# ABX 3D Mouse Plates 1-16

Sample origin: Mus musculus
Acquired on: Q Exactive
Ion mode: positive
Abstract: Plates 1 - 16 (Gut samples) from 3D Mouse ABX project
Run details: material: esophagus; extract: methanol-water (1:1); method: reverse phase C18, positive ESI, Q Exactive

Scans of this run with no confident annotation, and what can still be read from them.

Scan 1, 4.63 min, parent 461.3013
strong (>30%): 84.0809 [C5H10N+] 126.0217 130.0861 [C6H12NO2+] 274.1440 [C16H20NO3+] 337.1765 [C17H25N2O5+] 337.2522 [C24H33O+] 375.2278 [C21H31N2O4+] 393.2375 [C21H33N2O5+]
medium (5-30%): 69.0702 [C5H9+] 95.0856 [C7H11+] 199.1478 [C15H19+] 208.0647 208.0972 [C11H14NO3+] 209.1326 [C16H17+] 213.1639 [C16H21+] 319.2419 [C24H31+] 405.2370 [C22H33N2O5+] 461.2956
-> Ion C26H41N2O5+, likely [M+H]+ of C26H40N2O5; structure open.

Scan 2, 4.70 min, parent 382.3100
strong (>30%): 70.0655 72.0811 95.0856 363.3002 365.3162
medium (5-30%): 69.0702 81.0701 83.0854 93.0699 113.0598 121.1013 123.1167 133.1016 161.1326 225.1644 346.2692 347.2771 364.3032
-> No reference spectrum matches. No formula scored well. By mass alone: 161.1326 C12H17+, 133.1016 C10H13+, 123.1167 C9H15+, 121.1013 C9H13+, 113.0598 C6H9O2+, 95.0856 C7H11+, 93.0699 C7H9+, 83.0854 C6H11+, 81.0701 C6H9+, 72.0811 C4H10N+, 70.0655 C4H8N+, 69.0702 C5H9+. Possible markers: 70.0655 (proline immonium).

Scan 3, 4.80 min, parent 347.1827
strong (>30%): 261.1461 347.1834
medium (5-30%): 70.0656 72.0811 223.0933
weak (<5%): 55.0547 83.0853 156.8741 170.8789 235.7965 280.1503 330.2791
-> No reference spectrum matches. No formula scored well. By mass alone: 83.0853 C6H11+, 72.0811 C4H10N+, 70.0656 C4H8N+, 55.0547 C4H7+.
